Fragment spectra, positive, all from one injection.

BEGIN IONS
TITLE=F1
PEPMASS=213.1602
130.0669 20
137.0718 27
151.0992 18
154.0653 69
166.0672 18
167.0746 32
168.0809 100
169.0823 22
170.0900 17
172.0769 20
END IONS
Formula: undetermined. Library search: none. Eluted at 166 s.

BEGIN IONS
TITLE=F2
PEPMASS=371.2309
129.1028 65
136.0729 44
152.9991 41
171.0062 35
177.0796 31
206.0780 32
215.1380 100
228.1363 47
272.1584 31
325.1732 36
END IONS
Ion formula probably C22H31N2O3+. Eluted at 119 s.

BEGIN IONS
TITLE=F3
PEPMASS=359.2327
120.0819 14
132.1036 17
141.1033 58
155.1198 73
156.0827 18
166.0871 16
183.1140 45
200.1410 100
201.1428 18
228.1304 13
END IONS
Formula: undetermined. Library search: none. Eluted at 200 s.

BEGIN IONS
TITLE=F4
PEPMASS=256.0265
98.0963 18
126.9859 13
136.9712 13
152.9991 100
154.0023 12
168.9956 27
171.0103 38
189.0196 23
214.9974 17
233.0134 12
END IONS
Neutral losses: C5H7NO3 to 126.9859. Formula: undetermined. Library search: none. Eluted at 125 s.

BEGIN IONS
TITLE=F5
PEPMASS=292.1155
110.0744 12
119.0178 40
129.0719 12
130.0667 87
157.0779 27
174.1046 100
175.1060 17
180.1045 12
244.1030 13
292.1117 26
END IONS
Formula: undetermined. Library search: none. Eluted at 216 s.

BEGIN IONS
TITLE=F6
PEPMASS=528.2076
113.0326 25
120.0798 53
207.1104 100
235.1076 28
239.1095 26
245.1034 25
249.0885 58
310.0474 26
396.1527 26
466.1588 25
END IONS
Small ions: 120.0798 C8H10N+. Formula: undetermined. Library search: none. Eluted at 111 s.

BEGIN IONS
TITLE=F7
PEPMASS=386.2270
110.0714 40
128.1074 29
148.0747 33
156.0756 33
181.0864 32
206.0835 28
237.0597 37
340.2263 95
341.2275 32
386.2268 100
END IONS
Formula: undetermined. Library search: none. Eluted at 115 s.

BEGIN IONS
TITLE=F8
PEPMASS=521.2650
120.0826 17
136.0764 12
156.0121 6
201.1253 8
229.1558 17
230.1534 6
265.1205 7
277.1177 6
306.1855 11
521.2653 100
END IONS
Formula: undetermined. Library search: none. Eluted at 218 s.

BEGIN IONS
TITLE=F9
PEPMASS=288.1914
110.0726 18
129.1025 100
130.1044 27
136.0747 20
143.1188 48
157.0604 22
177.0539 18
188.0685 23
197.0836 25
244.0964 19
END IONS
Ion formula probably C13H26N3O4+. A better scan would help confirm this. Much of the strong signal is not assigned to this ion. Eluted at 142 s.

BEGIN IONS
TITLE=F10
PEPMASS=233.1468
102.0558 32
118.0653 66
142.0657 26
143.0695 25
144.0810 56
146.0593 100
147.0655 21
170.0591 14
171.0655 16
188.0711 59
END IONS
Formula: undetermined. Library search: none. Eluted at 89 s.

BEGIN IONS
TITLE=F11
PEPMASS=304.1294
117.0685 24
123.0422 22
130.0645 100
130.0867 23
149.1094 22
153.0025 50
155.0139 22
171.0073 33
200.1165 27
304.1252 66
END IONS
Small ions: 130.0645 C9H8N+, 117.0685 C9H9+. Formula: undetermined. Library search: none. Eluted at 121 s.

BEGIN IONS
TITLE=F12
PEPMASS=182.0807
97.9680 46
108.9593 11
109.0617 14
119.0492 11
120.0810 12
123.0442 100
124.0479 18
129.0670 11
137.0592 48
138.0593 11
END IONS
Ion formula probably C9H12NO3+. A better scan would help confirm this. Eluted at 80 s.

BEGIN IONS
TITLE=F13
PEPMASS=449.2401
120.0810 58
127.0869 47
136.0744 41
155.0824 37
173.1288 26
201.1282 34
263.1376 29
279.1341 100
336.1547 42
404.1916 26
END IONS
Formula: undetermined. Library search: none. Eluted at 186 s.

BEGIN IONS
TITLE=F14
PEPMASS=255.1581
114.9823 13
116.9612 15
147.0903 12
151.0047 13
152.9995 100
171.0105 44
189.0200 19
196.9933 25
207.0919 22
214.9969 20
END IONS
Small ions: 147.0903 C9H11N2+. Formula: undetermined. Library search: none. Eluted at 128 s.

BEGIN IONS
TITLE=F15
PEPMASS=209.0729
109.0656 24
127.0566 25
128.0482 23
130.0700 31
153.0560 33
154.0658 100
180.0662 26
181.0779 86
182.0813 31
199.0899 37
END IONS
Neutral losses: CO to 181.0779. Formula: undetermined. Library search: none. Eluted at 195 s.

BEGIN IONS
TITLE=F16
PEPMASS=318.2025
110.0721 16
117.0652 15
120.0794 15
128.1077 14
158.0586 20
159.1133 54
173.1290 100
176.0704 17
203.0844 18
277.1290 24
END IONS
Ion formula probably C19H28NO3+. A better scan would help confirm this. Much of the strong signal is not assigned to this ion. Eluted at 150 s.

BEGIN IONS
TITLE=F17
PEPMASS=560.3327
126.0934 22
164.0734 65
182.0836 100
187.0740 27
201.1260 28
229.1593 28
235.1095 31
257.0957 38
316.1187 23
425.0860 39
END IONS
Formula: undetermined. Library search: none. Eluted at 227 s.

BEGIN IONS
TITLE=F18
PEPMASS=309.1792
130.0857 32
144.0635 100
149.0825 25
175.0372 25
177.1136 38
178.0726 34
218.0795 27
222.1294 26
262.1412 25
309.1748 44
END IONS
Small ions: 130.0857 C6H12NO2+. Candidate ion formulas, none certain: C16H25N2O4+, score 0.17. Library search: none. Eluted at 105 s.

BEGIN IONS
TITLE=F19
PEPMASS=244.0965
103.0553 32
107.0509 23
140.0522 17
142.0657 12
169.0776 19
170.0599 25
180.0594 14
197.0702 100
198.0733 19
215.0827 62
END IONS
Ion formula probably C14H14NO3+. A better scan would help confirm this. Much of the strong signal is not assigned to this ion. Eluted at 163 s.

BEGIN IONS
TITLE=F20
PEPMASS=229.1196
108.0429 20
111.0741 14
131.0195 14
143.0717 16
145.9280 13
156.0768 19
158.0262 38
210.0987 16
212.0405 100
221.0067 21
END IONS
Formula: undetermined. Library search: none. Eluted at 147 s.

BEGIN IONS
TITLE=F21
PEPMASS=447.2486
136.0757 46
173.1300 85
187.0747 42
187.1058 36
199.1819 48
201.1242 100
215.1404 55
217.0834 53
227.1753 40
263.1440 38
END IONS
Formula: undetermined. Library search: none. Eluted at 179 s.

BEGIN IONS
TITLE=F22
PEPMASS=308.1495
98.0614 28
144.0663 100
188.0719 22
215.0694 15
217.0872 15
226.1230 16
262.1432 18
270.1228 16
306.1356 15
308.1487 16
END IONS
Neutral losses: CH2O2 to 262.1432, C3H9NO2 to 217.0872. Formula: undetermined. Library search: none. Eluted at 129 s.

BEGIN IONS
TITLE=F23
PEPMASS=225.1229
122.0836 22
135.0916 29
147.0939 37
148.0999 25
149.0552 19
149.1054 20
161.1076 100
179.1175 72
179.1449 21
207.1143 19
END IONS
Ion formula probably C11H17N2O3+. A better scan would help confirm this. Much of the strong signal is not assigned to this ion. Eluted at 158 s.

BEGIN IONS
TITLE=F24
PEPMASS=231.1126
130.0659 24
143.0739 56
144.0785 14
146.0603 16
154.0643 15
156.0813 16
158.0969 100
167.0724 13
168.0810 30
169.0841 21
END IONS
The ion is C13H15N2O2+. A better scan would help confirm this. Eluted at 159 s.

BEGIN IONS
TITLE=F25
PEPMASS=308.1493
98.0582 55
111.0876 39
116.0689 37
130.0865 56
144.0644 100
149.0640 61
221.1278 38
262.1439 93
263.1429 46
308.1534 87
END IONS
Neutral losses: CH2O2 to 262.1439. Small ions: 144.0644 C6H10NO3+, 116.0689 C5H10NO2+. Formula: undetermined. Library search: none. Eluted at 82 s.

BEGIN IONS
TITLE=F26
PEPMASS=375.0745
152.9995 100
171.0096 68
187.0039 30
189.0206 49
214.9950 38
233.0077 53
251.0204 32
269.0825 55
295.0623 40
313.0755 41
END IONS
Formula: undetermined. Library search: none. Eluted at 124 s.

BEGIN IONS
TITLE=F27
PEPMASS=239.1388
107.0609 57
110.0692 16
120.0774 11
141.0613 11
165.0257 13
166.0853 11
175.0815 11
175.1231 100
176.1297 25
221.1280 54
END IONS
Ion formula probably C12H19N2O3+. A better scan would help confirm this. Eluted at 156 s.

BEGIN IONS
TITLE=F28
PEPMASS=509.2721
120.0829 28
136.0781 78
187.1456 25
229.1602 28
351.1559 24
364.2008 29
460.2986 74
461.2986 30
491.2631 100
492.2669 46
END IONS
Neutral losses: H2O to 491.2631. Formula: undetermined. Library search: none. Eluted at 225 s.

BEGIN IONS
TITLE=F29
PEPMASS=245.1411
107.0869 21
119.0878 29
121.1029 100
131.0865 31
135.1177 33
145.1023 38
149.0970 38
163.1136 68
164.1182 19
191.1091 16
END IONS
Neutral losses: 3 H2O to 191.1091. Formula: undetermined. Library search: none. Eluted at 212 s.

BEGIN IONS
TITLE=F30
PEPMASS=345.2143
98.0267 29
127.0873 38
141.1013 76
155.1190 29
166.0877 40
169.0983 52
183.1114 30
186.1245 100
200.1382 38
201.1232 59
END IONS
Ion formula probably C20H29N2O3+. Eluted at 144 s.

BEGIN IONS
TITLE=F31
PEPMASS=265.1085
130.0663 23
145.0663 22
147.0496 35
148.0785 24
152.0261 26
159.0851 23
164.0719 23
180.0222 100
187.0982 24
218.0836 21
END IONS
Formula: undetermined. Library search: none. Eluted at 216 s.

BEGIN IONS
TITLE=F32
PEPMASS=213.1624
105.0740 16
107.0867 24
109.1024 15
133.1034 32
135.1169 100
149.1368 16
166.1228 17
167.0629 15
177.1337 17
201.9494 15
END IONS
Neutral losses: C6H6 to 135.1169. Formula: undetermined. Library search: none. Eluted at 216 s.

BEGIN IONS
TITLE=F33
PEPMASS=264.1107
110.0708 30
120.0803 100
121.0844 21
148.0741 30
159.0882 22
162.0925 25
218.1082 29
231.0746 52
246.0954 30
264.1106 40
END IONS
Small ions: 120.0803 C8H10N+. Formula: undetermined. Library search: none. Eluted at 86 s.

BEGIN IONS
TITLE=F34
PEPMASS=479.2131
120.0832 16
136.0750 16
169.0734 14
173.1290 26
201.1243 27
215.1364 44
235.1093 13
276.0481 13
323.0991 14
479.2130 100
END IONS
Small ions: 136.0750 C8H10NO+. Formula: undetermined. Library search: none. Eluted at 176 s.

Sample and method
The study covers: Homo sapiens, Rattus norvegicus
Mass spectrometer: maXis
Preparation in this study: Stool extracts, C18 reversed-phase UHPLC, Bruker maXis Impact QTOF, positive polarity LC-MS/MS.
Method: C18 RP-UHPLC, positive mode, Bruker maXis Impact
Material: stool
Study: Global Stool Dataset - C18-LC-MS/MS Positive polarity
